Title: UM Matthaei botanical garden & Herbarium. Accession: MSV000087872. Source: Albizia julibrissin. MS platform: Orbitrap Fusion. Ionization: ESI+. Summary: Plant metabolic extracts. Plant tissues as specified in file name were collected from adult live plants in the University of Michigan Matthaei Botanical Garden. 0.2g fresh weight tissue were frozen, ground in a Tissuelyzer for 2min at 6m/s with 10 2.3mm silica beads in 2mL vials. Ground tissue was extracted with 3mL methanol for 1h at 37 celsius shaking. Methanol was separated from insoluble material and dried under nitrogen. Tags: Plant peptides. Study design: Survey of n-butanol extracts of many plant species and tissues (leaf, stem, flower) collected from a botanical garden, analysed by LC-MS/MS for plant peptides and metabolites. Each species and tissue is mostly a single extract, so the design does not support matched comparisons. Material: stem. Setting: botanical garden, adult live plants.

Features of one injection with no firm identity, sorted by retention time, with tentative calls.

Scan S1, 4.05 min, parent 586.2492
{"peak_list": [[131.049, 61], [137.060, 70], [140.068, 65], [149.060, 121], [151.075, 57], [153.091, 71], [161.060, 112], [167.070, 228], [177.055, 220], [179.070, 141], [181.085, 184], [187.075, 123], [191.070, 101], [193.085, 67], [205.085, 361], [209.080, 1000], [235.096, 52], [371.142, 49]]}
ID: [M+NH4]+ of C27H36O13; a weak lead is COc1cc(C=CCO)ccc1OC(CO)C(OC1OC(CO)C(O)C(O)C1O)c1cc(OC)c(O)c(OC)c1 or something close to it.
Structure candidates for C27H36O13 [M+NH4]+, most likely first: COc1cc(C=CCO)ccc1OC(CO)C(OC1OC(CO)C(O)C(O)C1O)c1cc(OC)c(O)c(OC)c1: 15% | COc1cc(C=CCO)ccc1OC(CO)C(O)c1cc(OC)c(OC2OC(CO)C(O)C(O)C2O)c(OC)c1: 7% | Guaiacylglycerol beta-sinapyl ether 7-O-glucoside, COc1cc(C(OC2OC(CO)C(O)C(O)C2O)C(CO)Oc2c(OC)cc(C=CCO)cc2OC)ccc1O: 4% | Citrusin B, COc1cc(C(O)C(CO)Oc2c(OC)cc(C=CCO)cc2OC)ccc1OC1OC(CO)C(O)C(O)C1O: 3% | something else: 71%
Fragment ions: 131.049 C9H7O+ | 137.060 C8H9O2+ | 149.060 C9H9O2+ | 151.075 C9H11O2+ | 153.091 C9H13O2+ | 161.060 C10H9O2+ | 167.070 C9H11O3+ | 177.055 C10H9O3+ | 179.070 C10H11O3+ | 181.085 C10H13O3+ | 187.075 C12H11O2+ | 191.070 C11H11O3+ | 193.085 C11H13O3+ | 205.085 C12H13O3+ | 209.080 C11H13O4+ | 235.096 C13H15O4+

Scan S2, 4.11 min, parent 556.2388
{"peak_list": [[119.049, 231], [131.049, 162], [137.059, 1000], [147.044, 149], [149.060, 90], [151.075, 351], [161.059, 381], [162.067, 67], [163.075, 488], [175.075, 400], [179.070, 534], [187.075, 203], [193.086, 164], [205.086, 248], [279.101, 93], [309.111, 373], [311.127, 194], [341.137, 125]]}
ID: [M+NH4]+ of C26H34O12; a weak lead is COc1cc(C(OC2OC(CO)C(O)C(O)C2O)C(CO)Oc2ccc(C=CCO)cc2OC)ccc1O or something close to it.
Structure candidates for C26H34O12 [M+NH4]+, most likely first: Citrusin A, COc1cc(C=CCO)ccc1OC(CO)C(O)c1ccc(OC2OC(CO)C(O)C(O)C2O)c(OC)c1: 30% | COc1ccc(C(OC2OC(CO)C(O)C(O)C2O)C(CO)Oc2ccc(C=CCO)cc2OC)cc1O: 13% | COc1cc(C(OC2OC(CO)C(O)C(O)C2O)C(CO)Oc2ccc(C=CCO)cc2OC)ccc1O: 11% | COc1cc(C(O)C(CO)Oc2ccc(C=CCOC3OC(CO)C(O)C(O)C3O)cc2OC)ccc1O: 7% | COc1cc(C(O)C(COC2OC(CO)C(O)C(O)C2O)Oc2ccc(C=CCO)cc2OC)ccc1O: 7% | something else: 32%
Fragment ions: 119.049 C8H7O+ | 131.049 C9H7O+ | 137.059 C8H9O2+ | 147.044 C9H7O2+ | 149.060 C9H9O2+ | 151.075 C9H11O2+ | 161.059 C10H9O2+ | 163.075 C10H11O2+ | 175.075 C11H11O2+ | 179.070 C10H11O3+ | 187.075 C12H11O2+ | 193.086 C11H13O3+ | 205.086 C12H13O3+ | 279.101 C18H15O3+

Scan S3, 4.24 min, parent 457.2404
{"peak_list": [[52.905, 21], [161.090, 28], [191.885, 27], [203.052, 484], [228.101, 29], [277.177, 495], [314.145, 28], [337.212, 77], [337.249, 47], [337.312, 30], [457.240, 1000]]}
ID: Best ion formula, uncertain: C21H38NaO9+.
Fragment ions: 203.052 C6H12NaO6+ | 277.177 C15H26NaO3+ | 457.240 C21H38NaO9+ precursor

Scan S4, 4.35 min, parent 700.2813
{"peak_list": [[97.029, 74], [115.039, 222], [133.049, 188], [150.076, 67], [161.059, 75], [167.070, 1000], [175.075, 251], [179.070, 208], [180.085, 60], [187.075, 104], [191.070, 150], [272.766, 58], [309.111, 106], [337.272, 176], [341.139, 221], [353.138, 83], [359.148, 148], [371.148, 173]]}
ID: Ion C32H46NO16+, likely [M+NH4]+ of C32H42O16; structure open.
Fragment ions: 97.029 C5H5O2+ | 115.039 C5H7O3+ | 133.049 C5H9O4+ | 150.076 C5H12NO4+ | 161.059 C10H9O2+ | 167.070 C9H11O3+ | 175.075 C11H11O2+ | 179.070 C10H11O3+ | 187.075 C12H11O2+ | 191.070 C11H11O3+ | 309.111 C19H17O4+ | 337.272 C21H37O3+ | 341.139 C20H21O5+ | 353.138 C21H21O5+ | 359.148 C20H23O6+ | 371.148 C21H23O6+

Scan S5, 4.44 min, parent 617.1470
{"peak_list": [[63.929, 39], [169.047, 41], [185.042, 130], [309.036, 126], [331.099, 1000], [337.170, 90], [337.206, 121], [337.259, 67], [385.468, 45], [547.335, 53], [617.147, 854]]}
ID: [M+Na]+ of C27H30O15; a weak lead is Kaempferol-7-O-neohesperidoside, CC1OC(OC2C(Oc3cc(O)c4c(=O)c(O)c(-c5ccc(O)cc5)oc4c3)OC(CO)C(O)C2O)C(O)C(O)C1O or something close to it.
Structure candidates for C27H30O15 [M+Na]+, most likely first: kaempferol-3-O-rutinoside, CC1OC(OCC2OC(Oc3c(-c4ccc(O)cc4)oc4cc(O)cc(O)c4c3=O)C(O)C(O)C2O)C(O)C(O)C1O: 30% | Kaempferol-7-O-neohesperidoside, CC1OC(OC2C(Oc3c(-c4ccc(O)cc4)oc4cc(O)cc(O)c4c3=O)OC(CO)C(O)C2O)C(O)C(O)C1O: 12% | Veronicastroside, CC1OC(OC2C(Oc3cc(O)c4c(=O)cc(-c5ccc(O)c(O)c5)oc4c3)OC(CO)C(O)C2O)C(O)C(O)C1O: 6% | Cyanidin 3-O-rutinoside, CC1OC(OCC2OC(Oc3cc4c(O)cc(=O)cc-4oc3-c3ccc(O)c(O)c3)C(O)C(O)C2O)C(O)C(O)C1O: 3% | something else: 49%
Fragment ions: 169.047 C6H10NaO4+ | 185.042 C6H10NaO5+ | 309.036 C15H10NaO6+ | 331.099 C12H20NaO9+ | 617.147 C27H30NaO15+ precursor

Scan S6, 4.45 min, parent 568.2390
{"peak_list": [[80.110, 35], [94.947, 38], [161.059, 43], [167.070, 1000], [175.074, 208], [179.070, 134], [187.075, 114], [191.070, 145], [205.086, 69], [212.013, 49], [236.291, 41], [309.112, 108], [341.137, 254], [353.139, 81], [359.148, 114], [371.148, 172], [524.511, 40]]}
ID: [M+NH4]+ of C27H34O12; a weak lead is Scorzonoside, COc1cc(C2Oc3c(OC)cc(C=CCO)cc3C2CO)cc(OC)c1OC1OC(CO)C(O)C(O)C1O or something close to it. Class: 2-arylbenzofuran flavonoids.
Structure candidates for C27H34O12 [M+NH4]+, most likely first: Scorzonoside, COc1cc(C2Oc3c(OC)cc(C=CCO)cc3C2CO)cc(OC)c1OC1OC(CO)C(O)C(O)C1O: 13% | COc1cc(C2Oc3c(OC)cc(C=CCO)cc3C2COC2OC(CO)C(O)C(O)C2O)cc(OC)c1O: 4% | something else: 83%
Fragment ions: 161.059 C10H9O2+ | 167.070 C9H11O3+ | 175.074 C11H11O2+ | 179.070 C10H11O3+ | 187.075 C12H11O2+ | 191.070 C11H11O3+ | 205.086 C12H13O3+ | 309.112 C19H17O4+ | 341.137 C20H21O5+ | 359.148 C20H23O6+ | 371.148 C21H23O6+

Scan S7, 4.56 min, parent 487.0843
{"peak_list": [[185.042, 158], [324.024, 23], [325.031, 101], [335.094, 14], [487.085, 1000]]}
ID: [M+Na]+ of C21H20O12; a weak lead is Hyperoside, O=c1c(OC2OC(CO)C(O)C(O)C2O)c(-c2ccc(O)c(O)c2)oc2cc(O)cc(O)c12 or something close to it.
Structure candidates for C21H20O12 [M+Na]+, most likely first: Hyperoside, O=c1c(OC2OC(CO)C(O)C(O)C2O)c(-c2ccc(O)c(O)c2)oc2cc(O)cc(O)c12: 65% | Isoquercitroside, O=c1c(OC2OC(C(O)CO)C(O)C2O)c(-c2ccc(O)c(O)c2)oc2cc(O)cc(O)c12: 8% | something else: 27%
Fragment ions: 185.042 C6H10NaO5+ | 324.024 C15H9NaO7+• | 325.031 C15H10NaO7+ | 487.085 C21H20NaO12+ precursor

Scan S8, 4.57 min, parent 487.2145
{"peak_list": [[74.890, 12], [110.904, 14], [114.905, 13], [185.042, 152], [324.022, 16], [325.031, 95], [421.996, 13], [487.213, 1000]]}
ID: Best ion formula, uncertain: C21H36NaO11+. This scan alone may not settle the call.
Structure candidates for C21H36O11 [M+Na]+, most likely first: C=CC(C)(CCC=C(C)CO)OC1OC(COC2OCC(O)C(O)C2O)C(O)C(O)C1O: 11% | C=CC(C)(CCC=C(C)CO)OC1OC(COC2OCC(O)(CO)C2O)C(O)C(O)C1O: 3% | something else: 86%
Fragment ions: 185.042 C6H10NaO5+ | 487.213 C21H36NaO11+ precursor
